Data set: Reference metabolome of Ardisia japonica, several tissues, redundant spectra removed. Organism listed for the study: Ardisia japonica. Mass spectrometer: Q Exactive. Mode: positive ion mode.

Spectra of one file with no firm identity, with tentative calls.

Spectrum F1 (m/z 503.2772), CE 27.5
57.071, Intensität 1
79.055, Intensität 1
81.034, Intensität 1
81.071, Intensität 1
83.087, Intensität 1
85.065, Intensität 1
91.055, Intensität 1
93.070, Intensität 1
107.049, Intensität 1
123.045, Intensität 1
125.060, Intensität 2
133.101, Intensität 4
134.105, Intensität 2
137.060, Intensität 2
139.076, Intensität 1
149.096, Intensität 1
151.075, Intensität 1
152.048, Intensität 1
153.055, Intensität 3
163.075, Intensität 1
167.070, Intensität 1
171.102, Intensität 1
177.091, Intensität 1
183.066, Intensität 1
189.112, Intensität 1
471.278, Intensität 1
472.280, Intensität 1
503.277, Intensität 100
Low-mass fragments fit 171.102 C9H15O3+, 167.070 C9H11O3+, 153.055 C8H9O3+, 149.096 C10H13O+, 139.076 C8H11O2+, 137.060 C8H9O2+, 133.101 C10H13+, 125.060 C7H9O2+, 123.045 C7H7O2+, 107.049 C7H7O+, 93.070 C7H9+, 91.055 C7H7+, 85.065 C5H9O+.

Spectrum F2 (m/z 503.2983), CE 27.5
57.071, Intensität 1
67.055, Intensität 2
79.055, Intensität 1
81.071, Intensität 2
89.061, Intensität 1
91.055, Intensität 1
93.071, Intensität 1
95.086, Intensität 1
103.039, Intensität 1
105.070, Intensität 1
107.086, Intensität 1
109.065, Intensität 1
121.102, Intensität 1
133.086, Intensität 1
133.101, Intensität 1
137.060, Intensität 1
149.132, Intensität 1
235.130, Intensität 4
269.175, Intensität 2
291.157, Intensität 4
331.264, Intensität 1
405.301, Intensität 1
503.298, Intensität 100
Likely formula C27H44O7 ([M+Na]+, ion C27H44NaO7+).
Assigned peaks: 503.298 C27H44NaO7+ precursor; 405.301 C25H41O4+ (C2H3NaO3 lost); 331.264 C22H35O2+; 291.157 C15H24NaO4+; 269.175 C15H25O4+; 235.130 C12H20NaO3+; 149.132 C11H17+; 137.060 C8H9O2+; 133.101 C10H13+; 121.102 C9H13+; 109.065 C7H9O+; 107.086 C8H11+; 105.070 C8H9+; 103.039 C4H7O3+; 95.086 C7H11+; 93.071 C7H9+; 91.055 C7H7+; 81.071 C6H9+; 79.055 C6H7+; 67.055 C5H7+; 57.071 C4H9+

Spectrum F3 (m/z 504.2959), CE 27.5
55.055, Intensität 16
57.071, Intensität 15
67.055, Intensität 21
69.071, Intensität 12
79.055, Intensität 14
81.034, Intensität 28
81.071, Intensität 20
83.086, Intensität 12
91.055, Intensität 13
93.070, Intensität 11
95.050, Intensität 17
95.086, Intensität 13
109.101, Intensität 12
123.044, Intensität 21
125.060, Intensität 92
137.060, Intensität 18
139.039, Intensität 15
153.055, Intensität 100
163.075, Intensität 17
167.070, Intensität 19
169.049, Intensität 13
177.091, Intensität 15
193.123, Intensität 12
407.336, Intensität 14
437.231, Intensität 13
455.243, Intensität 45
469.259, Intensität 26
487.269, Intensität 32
Tentative composition C28H42NO7+.
Assigned peaks: 487.269 C28H39O7+ (NH3 lost); 469.259 C28H37O6+ (H2O + NH3 lost); 455.243 C27H35O6+ (CH7NO lost); 437.231 C27H33O5+ (CH9NO2 lost); 193.123 C12H17O2+; 177.091 C11H13O2+; 169.049 C8H9O4+; 167.070 C9H11O3+; 163.075 C10H11O2+; 153.055 C8H9O3+; 139.039 C7H7O3+; 137.060 C8H9O2+; 125.060 C7H9O2+; 123.044 C7H7O2+; 109.101 C8H13+; 95.086 C7H11+; 95.050 C6H7O+; 93.070 C7H9+; 91.055 C7H7+; 83.086 C6H11+; 81.071 C6H9+; 81.034 C5H5O+; 79.055 C6H7+; 69.071 C5H9+; 67.055 C5H7+; 57.071 C4H9+; 55.055 C4H7+

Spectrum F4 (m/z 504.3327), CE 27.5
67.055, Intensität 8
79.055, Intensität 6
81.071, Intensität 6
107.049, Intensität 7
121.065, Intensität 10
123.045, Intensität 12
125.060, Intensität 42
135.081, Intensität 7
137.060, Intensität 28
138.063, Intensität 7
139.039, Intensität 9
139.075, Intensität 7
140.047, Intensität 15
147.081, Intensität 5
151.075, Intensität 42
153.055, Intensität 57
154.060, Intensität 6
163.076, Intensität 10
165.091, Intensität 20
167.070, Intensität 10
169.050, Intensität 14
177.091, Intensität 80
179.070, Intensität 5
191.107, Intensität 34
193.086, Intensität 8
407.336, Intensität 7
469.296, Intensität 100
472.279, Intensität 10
Tentative composition C29H46NO6+.
Assigned peaks: 469.296 C29H41O5+ (H2O + NH3 lost); 193.086 C11H13O3+; 191.107 C12H15O2+; 179.070 C10H11O3+; 177.091 C11H13O2+; 169.050 C8H9O4+; 167.070 C9H11O3+; 165.091 C10H13O2+; 163.076 C10H11O2+; 153.055 C8H9O3+; 151.075 C9H11O2+; 147.081 C10H11O+; 140.047 C7H8O3+•; 139.075 C8H11O2+; 139.039 C7H7O3+; 137.060 C8H9O2+; 135.081 C9H11O+; 125.060 C7H9O2+; 123.045 C7H7O2+; 121.065 C8H9O+; 107.049 C7H7O+; 81.071 C6H9+; 79.055 C6H7+; 67.055 C5H7+

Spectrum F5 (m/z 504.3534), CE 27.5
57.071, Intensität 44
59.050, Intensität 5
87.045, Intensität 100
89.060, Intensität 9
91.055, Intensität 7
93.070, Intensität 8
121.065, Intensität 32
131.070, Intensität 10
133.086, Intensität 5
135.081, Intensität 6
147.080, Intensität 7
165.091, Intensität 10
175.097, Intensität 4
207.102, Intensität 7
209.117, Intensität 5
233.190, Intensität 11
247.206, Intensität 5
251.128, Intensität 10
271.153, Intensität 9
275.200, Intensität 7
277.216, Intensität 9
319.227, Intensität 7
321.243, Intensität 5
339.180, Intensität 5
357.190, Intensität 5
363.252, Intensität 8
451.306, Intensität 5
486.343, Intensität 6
Likely formula C26H46O8 ([M+NH4]+, ion C26H50NO8+).
Assigned peaks: 486.343 C26H48NO7+ (H2O lost); 451.306 C26H43O6+ (2 H2O + NH3 lost); 277.216 C18H29O2+; 275.200 C18H27O2+; 271.153 C14H23O5+; 251.128 C14H19O4+; 247.206 C17H27O+; 233.190 C16H25O+; 209.117 C12H17O3+; 207.102 C12H15O3+; 175.097 C8H15O4+; 165.091 C10H13O2+; 147.080 C10H11O+; 135.081 C9H11O+; 133.086 C6H13O3+; 131.070 C6H11O3+; 121.065 C8H9O+; 93.070 C7H9+; 91.055 C7H7+; 89.060 C4H9O2+; 87.045 C4H7O2+; 59.050 C3H7O+; 57.071 C4H9+

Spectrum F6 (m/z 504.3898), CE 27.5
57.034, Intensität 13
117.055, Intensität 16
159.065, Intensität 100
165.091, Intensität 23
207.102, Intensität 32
Formula candidates: C27H54NO7+, score 0.87. If C27H54NO7+: peaks explained: 207.102 C12H15O3+, 165.091 C10H13O2+, 159.065 C7H11O4+, 117.055 C5H9O3+, 57.034 C3H5O+.

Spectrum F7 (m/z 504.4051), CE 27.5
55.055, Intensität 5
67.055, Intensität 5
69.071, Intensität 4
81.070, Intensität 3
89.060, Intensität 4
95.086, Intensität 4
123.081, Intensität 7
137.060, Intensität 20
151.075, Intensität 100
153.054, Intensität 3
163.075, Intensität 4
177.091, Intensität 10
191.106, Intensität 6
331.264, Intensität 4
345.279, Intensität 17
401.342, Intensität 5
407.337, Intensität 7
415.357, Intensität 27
Tentative composition C31H54NO4+.
Candidates for C31H50O4 [M+NH4]+, with the chance of each: 15% CC(=O)Oc1c(C)c(C)c2c(c1C=O)CCC(C)(CCCC(C)CCCC(C)CCCC(C)C)O2; 4% CC(=O)Oc1cc(C)c(OC(C)=O)c(CC=C(C)CCCC(C)CCCC(C)CCCC(C)C)c1; 81% something else
Assigned peaks: 415.357 C28H47O2+ (C3H7NO2 lost); 401.342 C27H45O2+; 345.279 C23H37O2+; 191.106 C12H15O2+; 177.091 C11H13O2+; 163.075 C10H11O2+; 151.075 C9H11O2+; 137.060 C8H9O2+; 123.081 C8H11O+; 69.071 C5H9+; 67.055 C5H7+; 55.055 C4H7+

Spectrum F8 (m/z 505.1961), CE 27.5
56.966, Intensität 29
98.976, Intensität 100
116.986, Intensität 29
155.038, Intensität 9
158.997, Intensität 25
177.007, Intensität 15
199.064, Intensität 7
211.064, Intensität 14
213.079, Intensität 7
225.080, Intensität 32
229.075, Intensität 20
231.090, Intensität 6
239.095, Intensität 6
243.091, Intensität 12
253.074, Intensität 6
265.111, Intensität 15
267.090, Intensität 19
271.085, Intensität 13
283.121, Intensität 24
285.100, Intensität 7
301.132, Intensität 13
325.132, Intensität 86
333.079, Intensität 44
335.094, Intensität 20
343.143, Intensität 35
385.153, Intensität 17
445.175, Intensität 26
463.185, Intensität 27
Likely calcium adduct ion: CaC16H38N4O9Cl+.
